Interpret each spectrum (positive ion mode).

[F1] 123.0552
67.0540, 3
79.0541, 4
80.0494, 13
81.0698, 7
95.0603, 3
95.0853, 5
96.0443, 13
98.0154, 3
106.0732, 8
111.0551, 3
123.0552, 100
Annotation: [M+H]+ of C6H6N2O, probably Nicotinamide, NC(=O)c1cccnc1. Class: Pyridines and derivatives. Estimated probability 0.90. tR 3.9 min.
Candidates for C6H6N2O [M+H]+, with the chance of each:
- Nicotinamide, NC(=O)c1cccnc1 (90%)
- other (10%)
Peaks:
- 67.0540: C5H7+ (CN2O lost)
- 80.0494: C5H6N+ (HNCO lost)
- 95.0603: C5H7N2+ (CO lost)
- 96.0443: C5H6NO+ (HCN lost)
- 123.0552: C6H7N2O+ (precursor)

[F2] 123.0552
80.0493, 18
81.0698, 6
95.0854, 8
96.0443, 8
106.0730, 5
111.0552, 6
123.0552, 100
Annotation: [M+H]+ of C6H6N2O, probably Nicotinamide, NC(=O)c1cccnc1. Estimated probability 0.89. tR 4.7 min.
Candidates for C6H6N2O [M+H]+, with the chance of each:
- Nicotinamide, NC(=O)c1cccnc1 (89%)
- other (11%)
Peaks:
- 80.0493: C5H6N+ (HNCO lost)
- 96.0443: C5H6NO+ (HCN lost)
- 123.0552: C6H7N2O+ (precursor)

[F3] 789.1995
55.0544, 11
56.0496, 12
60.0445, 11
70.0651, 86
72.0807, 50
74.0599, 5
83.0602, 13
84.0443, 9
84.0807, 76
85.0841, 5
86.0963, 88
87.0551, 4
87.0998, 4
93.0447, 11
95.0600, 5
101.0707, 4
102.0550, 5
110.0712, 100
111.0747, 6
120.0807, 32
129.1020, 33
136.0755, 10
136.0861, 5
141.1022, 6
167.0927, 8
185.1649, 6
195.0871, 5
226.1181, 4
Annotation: Low-mass fragments fit 167.0927 C7H11N4O+, 141.1022 C7H13N2O+, 136.0755 C8H10NO+, 129.1020 C6H13N2O+, 120.0807 C8H10N+, 110.0712 C5H8N3+, 102.0550 C4H8NO2+, 95.0600 C5H7N2+, 93.0447 C5H5N2+, 86.0963 C5H12N+, 84.0807 C5H10N+, 84.0443 C4H6NO+, 83.0602 C4H7N2+, 72.0807 C4H10N+, 70.0651 C4H8N+, 60.0445 C2H6NO+, 56.0496 C3H6N+, 55.0544 C4H7+. Often a marker: 120.0807 (phenylalanine immonium), 110.0712 (histidine immonium), 86.0963 (leucine or isoleucine immonium); isomers are possible. tR 4.8 min.

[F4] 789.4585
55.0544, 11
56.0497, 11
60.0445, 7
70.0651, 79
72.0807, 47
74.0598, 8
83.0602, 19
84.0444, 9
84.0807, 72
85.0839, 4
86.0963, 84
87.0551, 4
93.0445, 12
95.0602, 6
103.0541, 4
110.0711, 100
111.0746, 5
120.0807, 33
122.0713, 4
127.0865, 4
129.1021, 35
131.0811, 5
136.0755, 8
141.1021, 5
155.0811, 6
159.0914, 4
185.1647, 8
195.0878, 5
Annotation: Low-mass fragments fit 155.0811 C7H11N2O2+, 136.0755 C8H10NO+, 131.0811 C5H11N2O2+, 129.1021 C6H13N2O+, 120.0807 C8H10N+, 110.0711 C5H8N3+, 95.0602 C5H7N2+, 93.0445 C5H5N2+, 86.0963 C5H12N+, 84.0807 C5H10N+, 84.0444 C4H6NO+, 83.0602 C4H7N2+, 74.0598 C3H8NO+, 72.0807 C4H10N+, 70.0651 C4H8N+, 60.0445 C2H6NO+, 56.0497 C3H6N+, 55.0544 C4H7+. Often a marker: 120.0807 (phenylalanine immonium), 110.0711 (histidine immonium), 86.0963 (leucine or isoleucine immonium); isomers are possible. tR 4.9 min.

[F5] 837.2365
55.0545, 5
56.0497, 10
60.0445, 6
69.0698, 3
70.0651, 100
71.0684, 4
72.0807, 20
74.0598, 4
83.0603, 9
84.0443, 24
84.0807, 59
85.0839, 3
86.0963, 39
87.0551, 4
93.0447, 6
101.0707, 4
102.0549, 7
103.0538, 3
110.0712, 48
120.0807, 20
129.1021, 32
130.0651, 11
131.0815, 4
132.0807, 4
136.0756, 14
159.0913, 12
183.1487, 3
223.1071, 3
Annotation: Low-mass fragments fit 159.0913 C10H11N2+, 136.0756 C8H10NO+, 130.0651 C9H8N+, 129.1021 C6H13N2O+, 120.0807 C8H10N+, 110.0712 C5H8N3+, 102.0549 C4H8NO2+, 93.0447 C5H5N2+, 86.0963 C5H12N+, 84.0807 C5H10N+, 84.0443 C4H6NO+, 83.0603 C4H7N2+, 72.0807 C4H10N+, 70.0651 C4H8N+, 60.0445 C2H6NO+, 56.0497 C3H6N+. Often a marker: 120.0807 (phenylalanine immonium), 110.0712 (histidine immonium), 86.0963 (leucine or isoleucine immonium); isomers are possible. tR 4.9 min.

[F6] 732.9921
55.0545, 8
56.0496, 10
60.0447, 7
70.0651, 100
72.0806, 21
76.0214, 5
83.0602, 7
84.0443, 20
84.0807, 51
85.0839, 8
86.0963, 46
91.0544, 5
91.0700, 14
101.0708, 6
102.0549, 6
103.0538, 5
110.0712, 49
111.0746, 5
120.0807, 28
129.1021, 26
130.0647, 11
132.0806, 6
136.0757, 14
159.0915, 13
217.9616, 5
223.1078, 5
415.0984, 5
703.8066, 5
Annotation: Low-mass fragments fit 159.0915 C10H11N2+, 136.0757 C8H10NO+, 132.0806 C9H10N+, 130.0647 C9H8N+, 129.1021 C6H13N2O+, 120.0807 C8H10N+, 110.0712 C5H8N3+, 103.0538 C8H7+, 102.0549 C4H8NO2+, 101.0708 C4H9N2O+, 91.0544 C7H7+, 86.0963 C5H12N+, 84.0807 C5H10N+, 84.0443 C4H6NO+, 83.0602 C4H7N2+, 72.0806 C4H10N+, 70.0651 C4H8N+, 60.0447 C2H6NO+, 56.0496 C3H6N+, 55.0545 C4H7+. Often a marker: 120.0807 (phenylalanine immonium), 110.0712 (histidine immonium), 86.0963 (leucine or isoleucine immonium); isomers are possible. tR 4.9 min.

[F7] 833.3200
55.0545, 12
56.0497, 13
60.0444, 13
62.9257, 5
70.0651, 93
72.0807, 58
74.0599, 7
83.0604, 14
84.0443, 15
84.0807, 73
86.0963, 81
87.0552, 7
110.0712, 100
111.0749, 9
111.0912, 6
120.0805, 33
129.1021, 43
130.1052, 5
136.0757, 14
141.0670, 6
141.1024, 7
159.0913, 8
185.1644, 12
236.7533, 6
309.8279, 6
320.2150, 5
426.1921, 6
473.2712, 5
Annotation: Low-mass fragments fit 159.0913 C10H11N2+, 141.1024 C7H13N2O+, 136.0757 C8H10NO+, 129.1021 C6H13N2O+, 120.0805 C8H10N+, 111.0912 C6H11N2+, 110.0712 C5H8N3+, 87.0552 C3H7N2O+, 86.0963 C5H12N+, 84.0807 C5H10N+, 84.0443 C4H6NO+, 83.0604 C4H7N2+, 74.0599 C3H8NO+, 72.0807 C4H10N+, 70.0651 C4H8N+, 60.0444 C2H6NO+, 56.0497 C3H6N+, 55.0545 C4H7+. Often a marker: 120.0805 (phenylalanine immonium), 110.0712 (histidine immonium), 86.0963 (leucine or isoleucine immonium); isomers are possible. tR 4.9 min.

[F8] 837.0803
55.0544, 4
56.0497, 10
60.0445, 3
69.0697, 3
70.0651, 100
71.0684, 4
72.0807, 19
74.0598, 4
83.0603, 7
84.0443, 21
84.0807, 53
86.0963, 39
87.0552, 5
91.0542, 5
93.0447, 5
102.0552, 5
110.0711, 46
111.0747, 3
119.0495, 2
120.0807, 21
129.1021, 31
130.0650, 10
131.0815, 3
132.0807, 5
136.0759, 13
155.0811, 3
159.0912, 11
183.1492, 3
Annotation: Low-mass fragments fit 159.0912 C10H11N2+, 136.0759 C8H10NO+, 132.0807 C9H10N+, 130.0650 C9H8N+, 129.1021 C6H13N2O+, 120.0807 C8H10N+, 110.0711 C5H8N3+, 102.0552 C4H8NO2+, 86.0963 C5H12N+, 84.0807 C5H10N+, 84.0443 C4H6NO+, 83.0603 C4H7N2+, 72.0807 C4H10N+, 70.0651 C4H8N+, 56.0497 C3H6N+. Often a marker: 120.0807 (phenylalanine immonium), 110.0711 (histidine immonium), 86.0963 (leucine or isoleucine immonium); isomers are possible. tR 4.9 min.

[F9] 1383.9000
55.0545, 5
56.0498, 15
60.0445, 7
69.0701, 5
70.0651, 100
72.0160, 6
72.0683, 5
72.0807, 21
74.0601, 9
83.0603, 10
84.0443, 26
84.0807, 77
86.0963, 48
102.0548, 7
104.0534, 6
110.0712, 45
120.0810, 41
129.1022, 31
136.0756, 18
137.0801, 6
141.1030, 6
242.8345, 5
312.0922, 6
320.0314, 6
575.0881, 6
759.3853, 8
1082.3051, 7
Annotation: Low-mass fragments fit 136.0756 C8H10NO+, 129.1022 C6H13N2O+, 120.0810 C8H10N+, 110.0712 C5H8N3+, 102.0548 C4H8NO2+, 86.0963 C5H12N+, 84.0807 C5H10N+, 84.0443 C4H6NO+, 83.0603 C4H7N2+, 74.0601 C3H8NO+, 72.0807 C4H10N+, 70.0651 C4H8N+, 60.0445 C2H6NO+, 56.0498 C3H6N+, 55.0545 C4H7+. Often a marker: 136.0756 (tyrosine immonium), 120.0810 (phenylalanine immonium), 110.0712 (histidine immonium); isomers are possible. tR 5.0 min.

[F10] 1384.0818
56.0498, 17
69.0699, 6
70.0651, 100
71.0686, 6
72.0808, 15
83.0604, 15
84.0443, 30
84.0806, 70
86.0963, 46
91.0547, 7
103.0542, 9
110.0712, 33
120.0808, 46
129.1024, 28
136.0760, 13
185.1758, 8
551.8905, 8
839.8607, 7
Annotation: Low-mass fragments fit 136.0760 C8H10NO+, 129.1024 C6H13N2O+, 120.0808 C8H10N+, 110.0712 C5H8N3+, 103.0542 C8H7+, 86.0963 C5H12N+, 84.0806 C5H10N+, 84.0443 C4H6NO+, 83.0604 C4H7N2+, 72.0808 C4H10N+, 70.0651 C4H8N+, 69.0699 C5H9+, 56.0498 C3H6N+. Often a marker: 120.0808 (phenylalanine immonium), 110.0712 (histidine immonium), 86.0963 (leucine or isoleucine immonium); isomers are possible. tR 5.1 min.

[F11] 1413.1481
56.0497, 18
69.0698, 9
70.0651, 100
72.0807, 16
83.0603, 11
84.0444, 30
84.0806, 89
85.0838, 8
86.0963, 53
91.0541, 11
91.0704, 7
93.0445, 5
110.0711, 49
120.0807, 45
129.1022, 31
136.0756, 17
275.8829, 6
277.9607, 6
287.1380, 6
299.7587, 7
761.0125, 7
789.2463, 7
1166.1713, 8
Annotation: Low-mass fragments fit 136.0756 C8H10NO+, 129.1022 C6H13N2O+, 120.0807 C8H10N+, 110.0711 C5H8N3+, 93.0445 C5H5N2+, 91.0541 C7H7+, 86.0963 C5H12N+, 84.0806 C5H10N+, 84.0444 C4H6NO+, 83.0603 C4H7N2+, 72.0807 C4H10N+, 70.0651 C4H8N+, 69.0698 C5H9+, 56.0497 C3H6N+. Often a marker: 136.0756 (tyrosine immonium), 120.0807 (phenylalanine immonium), 110.0711 (histidine immonium); isomers are possible. tR 5.1 min.

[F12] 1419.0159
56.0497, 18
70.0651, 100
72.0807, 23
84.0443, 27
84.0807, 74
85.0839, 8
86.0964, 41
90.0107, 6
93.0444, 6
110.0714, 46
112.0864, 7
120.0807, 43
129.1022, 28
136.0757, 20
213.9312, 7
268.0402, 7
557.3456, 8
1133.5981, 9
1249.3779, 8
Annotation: Low-mass fragments fit 136.0757 C8H10NO+, 129.1022 C6H13N2O+, 120.0807 C8H10N+, 112.0864 C5H10N3+, 110.0714 C5H8N3+, 93.0444 C5H5N2+, 86.0964 C5H12N+, 84.0807 C5H10N+, 84.0443 C4H6NO+, 72.0807 C4H10N+, 70.0651 C4H8N+, 56.0497 C3H6N+. Often a marker: 136.0757 (tyrosine immonium), 120.0807 (phenylalanine immonium), 110.0714 (histidine immonium); isomers are possible. tR 5.2 min.

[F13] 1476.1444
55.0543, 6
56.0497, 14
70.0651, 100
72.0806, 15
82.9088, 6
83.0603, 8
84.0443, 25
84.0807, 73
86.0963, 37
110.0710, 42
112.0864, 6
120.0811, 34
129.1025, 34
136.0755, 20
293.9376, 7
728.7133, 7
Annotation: Low-mass fragments fit 136.0755 C8H10NO+, 129.1025 C6H13N2O+, 120.0811 C8H10N+, 112.0864 C5H10N3+, 110.0710 C5H8N3+, 86.0963 C5H12N+, 84.0807 C5H10N+, 84.0443 C4H6NO+, 83.0603 C4H7N2+, 72.0806 C4H10N+, 70.0651 C4H8N+, 56.0497 C3H6N+, 55.0543 C4H7+. Often a marker: 136.0755 (tyrosine immonium), 120.0811 (phenylalanine immonium), 110.0710 (histidine immonium); isomers are possible. tR 5.2 min.

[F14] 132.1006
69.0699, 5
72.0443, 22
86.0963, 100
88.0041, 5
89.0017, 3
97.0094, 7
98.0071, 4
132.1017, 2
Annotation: Losses from the precursor: CH2O2 to 86.0963. Low-mass fragments fit 86.0963 C5H12N+, 72.0443 C3H6NO+. Often a marker: 86.0963 (leucine or isoleucine immonium); isomers are possible. tR 5.2 min.

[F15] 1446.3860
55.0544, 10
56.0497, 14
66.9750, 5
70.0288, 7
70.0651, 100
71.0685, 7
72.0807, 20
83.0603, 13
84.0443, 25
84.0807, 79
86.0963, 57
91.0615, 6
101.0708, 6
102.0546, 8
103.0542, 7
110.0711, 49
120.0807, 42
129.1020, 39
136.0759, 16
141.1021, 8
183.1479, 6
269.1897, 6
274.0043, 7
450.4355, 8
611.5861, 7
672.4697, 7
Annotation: Low-mass fragments fit 141.1021 C7H13N2O+, 136.0759 C8H10NO+, 129.1020 C6H13N2O+, 120.0807 C8H10N+, 110.0711 C5H8N3+, 103.0542 C8H7+, 102.0546 C4H8NO2+, 101.0708 C4H9N2O+, 86.0963 C5H12N+, 84.0807 C5H10N+, 84.0443 C4H6NO+, 83.0603 C4H7N2+, 72.0807 C4H10N+, 70.0651 C4H8N+, 70.0288 C3H4NO+, 56.0497 C3H6N+, 55.0544 C4H7+. Often a marker: 136.0759 (tyrosine immonium), 120.0807 (phenylalanine immonium), 110.0711 (histidine immonium); isomers are possible. tR 5.2 min.

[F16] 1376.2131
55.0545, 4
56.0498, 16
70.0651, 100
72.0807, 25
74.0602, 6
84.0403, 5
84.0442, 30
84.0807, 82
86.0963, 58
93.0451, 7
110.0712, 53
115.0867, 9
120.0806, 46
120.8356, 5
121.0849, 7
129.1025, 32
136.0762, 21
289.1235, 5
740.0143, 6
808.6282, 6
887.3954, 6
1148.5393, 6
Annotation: Low-mass fragments fit 129.1025 C6H13N2O+, 120.0806 C8H10N+, 115.0867 C5H11N2O+, 110.0712 C5H8N3+, 86.0963 C5H12N+, 84.0807 C5H10N+, 84.0442 C4H6NO+, 74.0602 C3H8NO+, 72.0807 C4H10N+, 70.0651 C4H8N+, 56.0498 C3H6N+. Often a marker: 120.0806 (phenylalanine immonium), 110.0712 (histidine immonium), 86.0963 (leucine or isoleucine immonium); isomers are possible. tR 5.2 min.

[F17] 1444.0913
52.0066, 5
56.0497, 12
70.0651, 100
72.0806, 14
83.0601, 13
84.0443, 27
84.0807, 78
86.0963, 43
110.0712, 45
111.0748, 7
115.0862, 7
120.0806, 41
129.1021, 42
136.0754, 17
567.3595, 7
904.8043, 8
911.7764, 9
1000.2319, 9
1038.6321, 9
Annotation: Low-mass fragments fit 136.0754 C8H10NO+, 129.1021 C6H13N2O+, 120.0806 C8H10N+, 115.0862 C5H11N2O+, 110.0712 C5H8N3+, 86.0963 C5H12N+, 84.0807 C5H10N+, 84.0443 C4H6NO+, 83.0601 C4H7N2+, 72.0806 C4H10N+, 70.0651 C4H8N+, 56.0497 C3H6N+. Often a marker: 136.0754 (tyrosine immonium), 120.0806 (phenylalanine immonium), 110.0712 (histidine immonium); isomers are possible. tR 5.2 min.

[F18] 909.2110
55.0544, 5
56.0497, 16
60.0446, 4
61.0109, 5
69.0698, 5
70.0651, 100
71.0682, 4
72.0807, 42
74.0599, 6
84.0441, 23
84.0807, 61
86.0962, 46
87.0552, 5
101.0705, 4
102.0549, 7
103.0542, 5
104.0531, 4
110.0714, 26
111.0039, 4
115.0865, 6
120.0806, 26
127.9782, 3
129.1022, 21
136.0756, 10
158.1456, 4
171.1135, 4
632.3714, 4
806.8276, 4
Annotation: Low-mass fragments fit 136.0756 C8H10NO+, 129.1022 C6H13N2O+, 120.0806 C8H10N+, 115.0865 C5H11N2O+, 110.0714 C5H8N3+, 102.0549 C4H8NO2+, 87.0552 C3H7N2O+, 86.0962 C5H12N+, 84.0807 C5H10N+, 84.0441 C4H6NO+, 74.0599 C3H8NO+, 72.0807 C4H10N+, 70.0651 C4H8N+, 56.0497 C3H6N+, 55.0544 C4H7+. Often a marker: 120.0806 (phenylalanine immonium), 110.0714 (histidine immonium), 86.0962 (leucine or isoleucine immonium); isomers are possible. tR 5.3 min.

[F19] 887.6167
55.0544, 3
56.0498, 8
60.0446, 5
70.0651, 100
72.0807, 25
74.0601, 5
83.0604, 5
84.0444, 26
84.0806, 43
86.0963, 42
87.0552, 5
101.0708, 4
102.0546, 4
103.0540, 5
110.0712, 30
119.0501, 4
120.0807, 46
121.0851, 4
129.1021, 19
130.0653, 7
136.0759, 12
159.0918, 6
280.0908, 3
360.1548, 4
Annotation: Low-mass fragments fit 159.0918 C10H11N2+, 136.0759 C8H10NO+, 130.0653 C9H8N+, 129.1021 C6H13N2O+, 120.0807 C8H10N+, 110.0712 C5H8N3+, 103.0540 C8H7+, 87.0552 C3H7N2O+, 86.0963 C5H12N+, 84.0806 C5H10N+, 84.0444 C4H6NO+, 72.0807 C4H10N+, 70.0651 C4H8N+, 56.0498 C3H6N+. Often a marker: 120.0807 (phenylalanine immonium), 110.0712 (histidine immonium), 86.0963 (leucine or isoleucine immonium); isomers are possible. tR 5.4 min.

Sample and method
Source: Mus musculus
Instrument: Q Exactive
Study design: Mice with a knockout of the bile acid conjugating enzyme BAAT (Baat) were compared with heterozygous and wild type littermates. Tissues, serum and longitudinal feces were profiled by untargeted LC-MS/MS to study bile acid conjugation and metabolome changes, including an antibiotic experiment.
Extract: 70% methanol
Material: gallbladder
Data set: BAAT knockout mouse metabolome
